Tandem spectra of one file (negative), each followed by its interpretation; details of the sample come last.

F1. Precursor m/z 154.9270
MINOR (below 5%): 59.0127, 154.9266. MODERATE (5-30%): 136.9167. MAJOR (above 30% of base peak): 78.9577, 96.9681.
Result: Likely inorganic or metal-containing ion. Estimated probability 0.80.

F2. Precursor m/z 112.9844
MINOR (below 5%): 66.0337, 68.0241, 69.0332, 71.0125, 86.0235, 112.9847 [C2F3O2- (precursor)]. MODERATE (5-30%): 57.0335, 85.0284. MAJOR (above 30% of base peak): 68.9945 [CF3- loss of CO2], 79.9561.
Result: Likely formula C2HF3O2 ([M-H]-, ion C2F3O2-). This scan alone may not settle the call. Estimated probability 0.91.
Candidates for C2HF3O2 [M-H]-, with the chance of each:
Trifluoroacetic acid, O=C(O)C(F)(F)F (27%)
2,2-difluoro-2-hydroxyacetyl fluoride, O=C(F)C(O)(F)F (5%)
other (68%)

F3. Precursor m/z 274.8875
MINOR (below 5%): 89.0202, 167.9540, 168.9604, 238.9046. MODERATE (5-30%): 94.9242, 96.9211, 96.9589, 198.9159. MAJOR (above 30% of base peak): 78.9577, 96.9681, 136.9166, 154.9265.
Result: Likely inorganic or metal-containing ion. Estimated probability 0.80.

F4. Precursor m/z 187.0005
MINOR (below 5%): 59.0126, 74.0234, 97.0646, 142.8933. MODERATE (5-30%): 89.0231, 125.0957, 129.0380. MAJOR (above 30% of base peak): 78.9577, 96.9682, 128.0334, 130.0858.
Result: Likely formula C3H9O7P ([M-H]-, ion C3H8O7P-).

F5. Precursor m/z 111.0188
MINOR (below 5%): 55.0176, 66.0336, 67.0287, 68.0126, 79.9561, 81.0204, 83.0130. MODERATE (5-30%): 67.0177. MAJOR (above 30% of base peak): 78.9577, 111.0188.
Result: Likely formula C4H4N2O2 ([M-H]-, ion C4H3N2O2-).

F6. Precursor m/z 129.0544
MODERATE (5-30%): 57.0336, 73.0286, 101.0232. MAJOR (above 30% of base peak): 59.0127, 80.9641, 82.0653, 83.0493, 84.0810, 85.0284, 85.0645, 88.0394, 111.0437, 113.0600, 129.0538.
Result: Composition C6H9O3-; not identified further.

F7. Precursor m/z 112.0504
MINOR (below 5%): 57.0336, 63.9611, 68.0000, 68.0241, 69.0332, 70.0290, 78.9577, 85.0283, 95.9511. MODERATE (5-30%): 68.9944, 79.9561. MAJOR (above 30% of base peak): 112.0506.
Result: Ion formula probably C4H6N3O-.

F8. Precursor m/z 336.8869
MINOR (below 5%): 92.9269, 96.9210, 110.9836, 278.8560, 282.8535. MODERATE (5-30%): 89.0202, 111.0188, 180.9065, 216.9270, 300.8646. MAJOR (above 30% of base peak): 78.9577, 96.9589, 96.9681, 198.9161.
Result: Likely inorganic or metal-containing ion. Estimated probability 0.80.

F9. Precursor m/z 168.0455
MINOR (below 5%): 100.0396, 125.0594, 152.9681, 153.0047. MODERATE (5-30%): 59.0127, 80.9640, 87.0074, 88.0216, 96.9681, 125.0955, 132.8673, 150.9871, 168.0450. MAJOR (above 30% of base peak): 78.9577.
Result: Fragments with one fitting formula: 59.0127 C2H3O2-.

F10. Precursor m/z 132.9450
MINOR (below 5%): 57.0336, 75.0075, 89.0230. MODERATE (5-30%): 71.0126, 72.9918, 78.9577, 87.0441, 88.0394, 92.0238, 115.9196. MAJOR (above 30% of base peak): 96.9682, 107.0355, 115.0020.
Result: Neutral losses: HCl to 96.9682.

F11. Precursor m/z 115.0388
MINOR (below 5%): 73.0400, 87.0554. MODERATE (5-30%): 66.0337, 71.0125 [C3H3O2- loss of C2H4O], 72.0444, 74.0235, 97.0286 [C5H5O2- loss of H2O], 99.9248. MAJOR (above 30% of base peak): 59.0127 [C2H3O2- loss of C3H4O], 71.0491 [C4H7O- loss of CO2], 97.9306, 115.0392 [C5H7O3- (precursor)].
Result: Likely formula C5H8O3 ([M-H]-, ion C5H7O3-). Estimated probability 0.97.
Candidates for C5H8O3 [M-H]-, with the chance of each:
5-oxopentanoate, O=CCCCC(=O)O (46%)
6-hydroxyoxan-2-one, O=C1CCCC(O)O1 (3%)
other (51%)

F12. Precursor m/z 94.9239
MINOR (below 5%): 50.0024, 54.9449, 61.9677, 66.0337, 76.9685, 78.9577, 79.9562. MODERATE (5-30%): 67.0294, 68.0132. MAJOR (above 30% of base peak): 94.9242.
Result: Not annotated.

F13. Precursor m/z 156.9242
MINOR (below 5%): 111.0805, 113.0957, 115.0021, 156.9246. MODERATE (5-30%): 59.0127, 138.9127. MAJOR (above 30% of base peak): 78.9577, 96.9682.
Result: Likely inorganic or metal-containing ion. This scan alone may not settle the call. Estimated probability 0.62.

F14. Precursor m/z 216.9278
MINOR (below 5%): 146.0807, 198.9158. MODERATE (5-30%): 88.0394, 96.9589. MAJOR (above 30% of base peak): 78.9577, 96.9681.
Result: Likely inorganic or metal-containing ion. This scan alone may not settle the call. Estimated probability 0.77.

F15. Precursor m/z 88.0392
MINOR (below 5%): 59.0127 [C2H3O2- loss of CH3N], 76.0255. MODERATE (5-30%): 71.0125 [C3H3O2- loss of NH3]. MAJOR (above 30% of base peak): 88.0394 [C3H6NO2- (precursor)].
Result: Likely formula C3H7NO2 ([M-H]-, ion C3H6NO2-). Estimated probability 0.88.

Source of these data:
Organism listed for the study: Rattus norvegicus
MS platform: Thermo Q Exactive HF-X Orbitrap
This injection: method: negative ion mode, reversed phase HSS T3; material: Rat H9C2 cell line; chromatography: Reversed phase; ACQUITY UPLC HSS T3 (100 x 2.1mm,1.8um)
Study: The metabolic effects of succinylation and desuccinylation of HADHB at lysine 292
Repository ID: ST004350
